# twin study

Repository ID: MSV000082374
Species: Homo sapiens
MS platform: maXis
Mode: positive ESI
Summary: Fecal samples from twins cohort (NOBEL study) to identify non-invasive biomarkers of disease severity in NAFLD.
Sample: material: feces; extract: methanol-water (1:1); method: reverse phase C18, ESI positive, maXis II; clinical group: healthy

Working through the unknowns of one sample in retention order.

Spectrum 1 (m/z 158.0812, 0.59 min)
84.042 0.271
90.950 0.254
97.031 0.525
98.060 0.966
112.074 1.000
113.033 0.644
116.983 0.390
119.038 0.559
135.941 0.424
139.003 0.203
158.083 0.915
Ion C7H12NO3+, likely [M+H]+ of C7H11NO3; structure open.

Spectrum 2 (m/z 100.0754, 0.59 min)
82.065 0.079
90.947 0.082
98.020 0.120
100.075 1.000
Ion formula C5H10NO+; adduct and structure open.

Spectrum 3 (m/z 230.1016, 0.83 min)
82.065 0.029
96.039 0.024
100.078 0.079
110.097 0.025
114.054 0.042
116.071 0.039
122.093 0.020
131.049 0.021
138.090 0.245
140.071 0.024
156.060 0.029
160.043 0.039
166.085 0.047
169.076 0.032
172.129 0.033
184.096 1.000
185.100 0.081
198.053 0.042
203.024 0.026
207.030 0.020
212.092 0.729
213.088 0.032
Ion C10H16NO5+, likely [M+H]+ of C10H15NO5; structure open. Class: Carboxylic acids and derivatives. Confidence 0.85.
Structure candidates for C10H15NO5 [M+H]+, most likely first: 2-(2-oxopiperidin-1-yl)pentanedioic acid, O=C(O)CCC(C(=O)O)N1CCCCC1=O: 0.44; CC(C)C(C(=O)O)N1C(=O)CCC1C(=O)O (in silico): 0.08; something else: 0.48
Annotated peaks: 212.092 C10H14NO4+ (H2O lost); 184.096 C9H14NO3+ (CH2O2 lost); 166.085 C9H12NO2+ (CH2O2 + H2O lost); 114.054 C5H8NO2+

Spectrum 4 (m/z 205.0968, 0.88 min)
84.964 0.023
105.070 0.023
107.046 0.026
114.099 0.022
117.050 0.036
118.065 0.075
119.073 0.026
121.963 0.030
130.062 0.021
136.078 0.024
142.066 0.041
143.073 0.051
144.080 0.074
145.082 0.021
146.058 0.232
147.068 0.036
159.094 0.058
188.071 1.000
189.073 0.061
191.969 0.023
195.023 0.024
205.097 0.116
Ion formula C11H13N2O2+; adduct and structure open. This scan alone may not settle the call.

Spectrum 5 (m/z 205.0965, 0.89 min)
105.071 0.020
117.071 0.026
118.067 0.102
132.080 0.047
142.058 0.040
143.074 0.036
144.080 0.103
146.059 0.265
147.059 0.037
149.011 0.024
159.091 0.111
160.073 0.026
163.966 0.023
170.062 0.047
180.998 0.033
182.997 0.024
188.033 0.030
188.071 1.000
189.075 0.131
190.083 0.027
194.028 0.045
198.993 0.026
Likely Tryptophan, NC(Cc1c[nH]c2ccccc12)C(=O)O (C11H12N2O2, [M+H]+). Class: Indoles and derivatives. This scan alone may not settle the call. Confidence 0.87.
Structure candidates for C11H12N2O2 [M+H]+, most likely first: Tryptophan, NC(Cc1c[nH]c2ccccc12)C(=O)O: 0.87; something else: 0.13
Annotated peaks: 188.071 C11H10NO2+ (NH3 lost); 159.091 C10H11N2+ tryptophan immonium; 146.059 C9H8NO+ (C2H5NO lost); 144.080 C10H10N+ (CH3NO2 lost); 132.080 C9H10N+ (piece *Cc1c[nH]c2ccccc12)

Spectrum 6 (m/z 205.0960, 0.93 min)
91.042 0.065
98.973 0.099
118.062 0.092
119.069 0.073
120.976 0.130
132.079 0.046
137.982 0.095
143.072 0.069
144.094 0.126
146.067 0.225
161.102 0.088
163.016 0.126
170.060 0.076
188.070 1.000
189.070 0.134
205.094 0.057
Tentatively Tryptophan, NC(Cc1c[nH]c2ccccc12)C(=O)O (C11H12N2O2, [M+H]+). Confidence 0.69.
Structure candidates for C11H12N2O2 [M+H]+, most likely first: Tryptophan, NC(Cc1c[nH]c2ccccc12)C(=O)O: 0.69; something else: 0.31
Annotated peaks: 205.094 C11H13N2O2+ precursor; 188.070 C11H10NO2+ (NH3 lost); 170.060 C11H8NO+ (H2O + NH3 lost); 132.079 C9H10N+ (C2H3NO2 lost)

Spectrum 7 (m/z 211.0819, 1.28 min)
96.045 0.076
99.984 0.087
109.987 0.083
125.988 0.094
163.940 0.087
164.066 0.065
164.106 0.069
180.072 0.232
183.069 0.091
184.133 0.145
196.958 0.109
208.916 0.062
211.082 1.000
Ion formula probably C8H11N4O3+. This scan alone may not settle the call.

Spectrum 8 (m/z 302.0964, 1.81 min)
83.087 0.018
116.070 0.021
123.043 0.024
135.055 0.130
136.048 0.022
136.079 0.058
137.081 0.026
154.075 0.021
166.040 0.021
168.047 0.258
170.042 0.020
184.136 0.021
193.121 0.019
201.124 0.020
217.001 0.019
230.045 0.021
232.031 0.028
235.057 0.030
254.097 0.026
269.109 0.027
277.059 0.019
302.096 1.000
Ion formula probably C15H16N3O2S+. Confidence 0.58.
Structure candidates for C15H15N3O2S [M+H]+, most likely first: COc1ccnc(CSc2nc3c(O)cccc3[nH]2)c1C (in silico): 0.11; Cc1c[nH]c(CSc2nc3ccc(O)cc3[nH]2)c(C)c1=O: 0.03; something else: 0.86
Annotated peaks: 302.096 C15H16N3O2S+ precursor; 232.031 C11H8N2O2S+•; 168.047 C8H10NOS+; 135.055 C7H7N2O+; 123.043 C7H7O2+; 116.070 C5H10NO2+
